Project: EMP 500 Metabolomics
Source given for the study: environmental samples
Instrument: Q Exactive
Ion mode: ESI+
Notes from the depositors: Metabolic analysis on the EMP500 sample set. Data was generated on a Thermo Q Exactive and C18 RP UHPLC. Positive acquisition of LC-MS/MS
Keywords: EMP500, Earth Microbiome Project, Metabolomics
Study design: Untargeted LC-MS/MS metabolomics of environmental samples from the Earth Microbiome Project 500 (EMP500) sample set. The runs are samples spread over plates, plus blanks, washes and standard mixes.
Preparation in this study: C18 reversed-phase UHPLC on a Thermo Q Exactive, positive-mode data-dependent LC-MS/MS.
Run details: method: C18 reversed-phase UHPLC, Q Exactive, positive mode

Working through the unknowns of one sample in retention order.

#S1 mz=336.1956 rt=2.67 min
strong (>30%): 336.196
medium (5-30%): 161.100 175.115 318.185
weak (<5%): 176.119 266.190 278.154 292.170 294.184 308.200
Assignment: Tentative composition C22H26NO2+. This scan alone may not settle the call.

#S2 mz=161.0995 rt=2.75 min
strong (>30%): 69.070 [C5H9+] 77.006 [C2H5OS+] 161.100 [precursor]
medium (5-30%): 62.990 [CH3OS+] 91.021 [C3H7OS+] 111.117 [C8H15+]
weak (<5%): 55.055 [C4H7+] 57.070 [C4H9+] 67.055 [C5H7+] 109.101 [C8H13+]
Assignment: Likely formula C8H16OS ([M+H]+, ion C8H17OS+).
Chance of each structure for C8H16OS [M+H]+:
  1-sulfinyloctane, CCCCCCCC=S=O 22%
  3-butyl-1-oxido-2,3,4,5-tetrahydrothiophen-1-ium, CCCCC1CC[S+]([O-])C1 4%
  2,4,6-trimethylthiane 1-oxide, CC1CC(C)S(=O)C(C)C1 4%
  not listed 70%

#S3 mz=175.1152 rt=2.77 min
strong (>30%): 69.070 [C5H9+] 77.006 [C2H5OS+] 175.115 [precursor]
medium (5-30%): 55.055 [C4H7+] 57.070 [C4H9+] 62.990 [CH3OS+] 81.070 [C6H9+] 83.086 [C6H11+] 101.042 [C5H9S+]
weak (<5%): 67.055 [C5H7+]
Assignment: Likely formula C9H18OS ([M+H]+, ion C9H19OS+).

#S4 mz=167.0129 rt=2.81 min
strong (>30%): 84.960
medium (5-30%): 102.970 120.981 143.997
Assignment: Likely inorganic or metal-containing ion.

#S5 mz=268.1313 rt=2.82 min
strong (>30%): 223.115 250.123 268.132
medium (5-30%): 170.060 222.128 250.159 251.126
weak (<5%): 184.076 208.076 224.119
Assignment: Tentative composition C12H23KNO3+. This ion alone may not settle the call.

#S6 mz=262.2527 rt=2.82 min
strong (>30%): 262.253 [precursor]
medium (5-30%): 74.097 [C4H12N+] 221.097
weak (<5%): 73.065 152.107 202.123 216.139 220.133 228.138 244.135
Assignment: Tentative composition C18H32N+.

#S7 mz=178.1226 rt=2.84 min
strong (>30%): 57.070 [C4H9+] 64.986 69.070 [C5H9+] 71.086 [C5H11+] 83.086 [C6H11+] 136.112 [C9H14N+] 160.112 [C11H14N+] 178.122 [precursor]
medium (5-30%): 79.002 108.081 [C7H10N+]
Assignment: Likely formula C11H15NO ([M+H]+, ion C11H16NO+).

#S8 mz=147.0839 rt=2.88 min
strong (>30%): 77.006 [C2H5OS+] 97.101 [C7H13+] 147.084 [precursor]
medium (5-30%): 55.055 [C4H7+] 62.990 [CH3OS+] 69.070 [C5H9+] 91.021 [C3H7OS+] 95.086 [C7H11+] 123.964 124.015
Assignment: Likely formula C7H14OS ([M+H]+, ion C7H15OS+).

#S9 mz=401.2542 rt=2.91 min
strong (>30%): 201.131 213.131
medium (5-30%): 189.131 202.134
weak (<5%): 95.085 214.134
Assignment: The ion at 201.131 would be the monomer if this is a proton-bound dimer. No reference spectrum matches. Ranked ion formulas (unconfirmed): C22H41O2S2+ (85% of fragment height).

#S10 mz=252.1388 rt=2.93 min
strong (>30%): 211.113 [C15H15O+]
medium (5-30%): 212.116
Assignment: Tentative composition C17H18NO+. This ion alone may not settle the call.

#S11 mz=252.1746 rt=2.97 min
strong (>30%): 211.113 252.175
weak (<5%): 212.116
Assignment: Tentative composition C18H22N+. May be an in-source fragment.

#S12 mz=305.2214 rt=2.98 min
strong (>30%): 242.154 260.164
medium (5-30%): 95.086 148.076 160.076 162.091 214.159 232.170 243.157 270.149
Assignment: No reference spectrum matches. Ranked ion formulas (unconfirmed): C18H29N2O2+ (72% of fragment height). Losses from the precursor: C2H7N to 260.164, C3H9NO2 to 214.159. Small ions: 95.086 C7H11+.

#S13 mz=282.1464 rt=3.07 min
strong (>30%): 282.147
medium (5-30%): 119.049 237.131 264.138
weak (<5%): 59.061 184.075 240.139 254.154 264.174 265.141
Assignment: The ion is C16H21NNaO2+. This ion alone may not settle the call.

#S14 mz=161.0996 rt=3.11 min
strong (>30%): 69.070 [C5H9+] 77.006 [C2H5OS+] 161.099 [precursor]
medium (5-30%): 57.070 [C4H9+] 62.990 [CH3OS+] 91.021 [C3H7OS+] 111.117 [C8H15+] 144.081
weak (<5%): 55.055 [C4H7+] 147.068
Assignment: Likely formula C8H16OS ([M+H]+, ion C8H17OS+).
Chance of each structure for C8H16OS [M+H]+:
  1-sulfinyloctane, CCCCCCCC=S=O 22%
  3-butyl-1-oxido-2,3,4,5-tetrahydrothiophen-1-ium, CCCCC1CC[S+]([O-])C1 4%
  2,4,6-trimethylthiane 1-oxide, CC1CC(C)S(=O)C(C)C1 4%
  not listed 70%

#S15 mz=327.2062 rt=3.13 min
strong (>30%): 264.138 [C18H18NO+] 282.149 [C18H20NO2+]
medium (5-30%): 101.071 [C4H9N2O+] 113.096 [C7H13O+] 175.016 231.078 236.144 [C17H18N+] 265.142 299.130 311.166
Assignment: Likely formula C20H23NO2 ([M+NH4]+, ion C20H27N2O2+). This scan alone may not settle the call.

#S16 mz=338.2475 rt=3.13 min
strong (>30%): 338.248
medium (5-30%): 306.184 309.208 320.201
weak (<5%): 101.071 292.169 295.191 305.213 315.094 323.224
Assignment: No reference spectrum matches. Formula: undetermined. Small ions: 101.071 C4H9N2O+.

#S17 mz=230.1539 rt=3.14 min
strong (>30%): 230.154 [precursor]
medium (5-30%): 189.131 212.144 [C15H18N+]
weak (<5%): 77.006 83.086 [C6H11+] 146.060 [C9H8NO+] 148.076 [C9H10NO+] 160.076 [C10H10NO+] 174.092 [C11H12NO+] 188.107 [C12H14NO+]
Assignment: The ion is C15H20NO+.

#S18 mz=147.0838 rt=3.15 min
strong (>30%): 77.006 [C2H5OS+] 147.084 [precursor]
medium (5-30%): 55.055 [C4H7+] 62.990 [CH3OS+] 69.070 [C5H9+] 85.101 [C6H13+] 95.086 [C7H11+] 97.101 [C7H13+] 123.964 124.015
Assignment: Likely formula C7H14OS ([M+H]+, ion C7H15OS+).

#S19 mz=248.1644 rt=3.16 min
strong (>30%): 188.143 [C13H18N+] 206.154 [C13H20NO+]
medium (5-30%): 150.091 [C9H12NO+] 164.107 [C10H14NO+] 164.144 [C11H18N+] 178.123 [C11H16NO+] 192.138 [C12H18NO+] 203.147 207.157
weak (<5%): 230.154
Assignment: Likely formula C15H21NO2 ([M+H]+, ion C15H22NO2+).

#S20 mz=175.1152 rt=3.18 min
strong (>30%): 69.070 [C5H9+] 77.006 [C2H5OS+] 175.115 [precursor]
medium (5-30%): 55.055 [C4H7+] 57.070 [C4H9+] 62.990 [CH3OS+] 83.086 [C6H11+] 91.021 [C3H7OS+] 151.938
weak (<5%): 81.070 [C6H9+]
Assignment: Likely formula C9H18OS ([M+H]+, ion C9H19OS+).

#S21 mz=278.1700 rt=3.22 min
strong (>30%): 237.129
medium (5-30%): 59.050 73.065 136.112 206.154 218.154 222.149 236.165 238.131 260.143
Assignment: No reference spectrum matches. Ranked ion formulas (unconfirmed): C15H24N3S+ (37% of fragment height). Small ions: 136.112 C9H14N+, 73.065 C4H9O+, 59.050 C3H7O+.

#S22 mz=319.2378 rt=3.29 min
strong (>30%): 256.170 [C17H22NO+] 274.180 [C17H24NO2+]
medium (5-30%): 95.086 [C7H11+] 148.076 [C9H10NO+] 176.107 [C11H14NO+] 228.175 [C16H22N+] 232.170 [C15H22NO+] 246.185 [C16H24NO+] 257.173 275.183
Assignment: Tentative composition C19H31N2O2+.

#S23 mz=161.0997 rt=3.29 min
strong (>30%): 69.070 [C5H9+] 77.006 [C2H5OS+] 161.100 [precursor]
medium (5-30%): 57.070 [C4H9+] 62.990 [CH3OS+] 91.021 [C3H7OS+] 111.117 [C8H15+]
weak (<5%): 55.055 [C4H7+] 67.055 [C5H7+] 109.101 [C8H13+]
Assignment: Likely formula C8H16OS ([M+H]+, ion C8H17OS+).
Chance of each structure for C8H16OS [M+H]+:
  1-sulfinyloctane, CCCCCCCC=S=O 22%
  3-butyl-1-oxido-2,3,4,5-tetrahydrothiophen-1-ium, CCCCC1CC[S+]([O-])C1 4%
  2,4,6-trimethylthiane 1-oxide, CC1CC(C)S(=O)C(C)C1 4%
  not listed 70%

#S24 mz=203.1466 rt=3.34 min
strong (>30%): 77.006 [C2H5OS+] 203.147 [precursor]
medium (5-30%): 55.055 [C4H7+] 57.070 [C4H9+] 62.990 [CH3OS+] 69.070 [C5H9+] 71.086 [C5H11+] 83.086 [C6H11+] 91.021 [C3H7OS+] 97.101 [C7H13+]
Assignment: Likely formula C11H22OS ([M+H]+, ion C11H23OS+).

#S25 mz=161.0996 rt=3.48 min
strong (>30%): 69.070 [C5H9+] 77.006 [C2H5OS+] 161.099 [precursor]
medium (5-30%): 57.070 [C4H9+] 62.990 [CH3OS+] 91.021 [C3H7OS+] 111.117 [C8H15+]
weak (<5%): 55.055 [C4H7+] 67.055 [C5H7+] 109.101 [C8H13+]
Assignment: Likely formula C8H16OS ([M+H]+, ion C8H17OS+).
Chance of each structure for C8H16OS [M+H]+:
  1-sulfinyloctane, CCCCCCCC=S=O 22%
  3-butyl-1-oxido-2,3,4,5-tetrahydrothiophen-1-ium, CCCCC1CC[S+]([O-])C1 4%
  2,4,6-trimethylthiane 1-oxide, CC1CC(C)S(=O)C(C)C1 4%
  not listed 70%

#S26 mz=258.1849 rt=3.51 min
strong (>30%): 258.185 [precursor]
medium (5-30%): 215.131 [C14H17NO+•] 217.162 229.146 [C15H19NO+•] 240.175 [C17H22N+] 243.162 [C16H21NO+•]
weak (<5%): 174.091 [C11H12NO+] 202.123 [C13H16NO+] 214.123 [C14H16NO+] 216.137
Assignment: Tentative composition C17H24NO+.

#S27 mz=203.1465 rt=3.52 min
strong (>30%): 77.006 [C2H5OS+] 203.147 [precursor]
medium (5-30%): 55.055 [C4H7+] 69.070 [C5H9+] 83.086 [C6H11+] 97.101 [C7H13+]
weak (<5%): 62.990 [CH3OS+] 71.086 [C5H11+] 95.086 [C7H11+] 111.117 [C8H15+]
Assignment: Likely formula C11H22OS ([M+H]+, ion C11H23OS+).

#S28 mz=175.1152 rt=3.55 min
strong (>30%): 69.070 [C5H9+] 77.006 [C2H5OS+] 175.115 [precursor]
medium (5-30%): 55.055 [C4H7+] 57.070 [C4H9+] 62.990 [CH3OS+] 83.086 [C6H11+] 91.021 [C3H7OS+] 151.938
weak (<5%): 81.070 [C6H9+]
Assignment: Likely formula C9H18OS ([M+H]+, ion C9H19OS+).

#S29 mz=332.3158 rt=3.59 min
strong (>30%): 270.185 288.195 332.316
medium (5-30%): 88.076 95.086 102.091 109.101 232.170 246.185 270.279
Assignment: Tentative composition C19H42NO3+.

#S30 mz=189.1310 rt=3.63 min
strong (>30%): 83.086 [C6H11+] 189.131 [precursor]
medium (5-30%): 55.055 [C4H7+] 56.965 57.070 [C4H9+] 69.070 [C5H9+] 77.006 [C2H5OS+] 91.021 [C3H7OS+] 97.101 [C7H13+] 164.080
Assignment: Likely formula C10H20OS ([M+H]+, ion C10H21OS+).
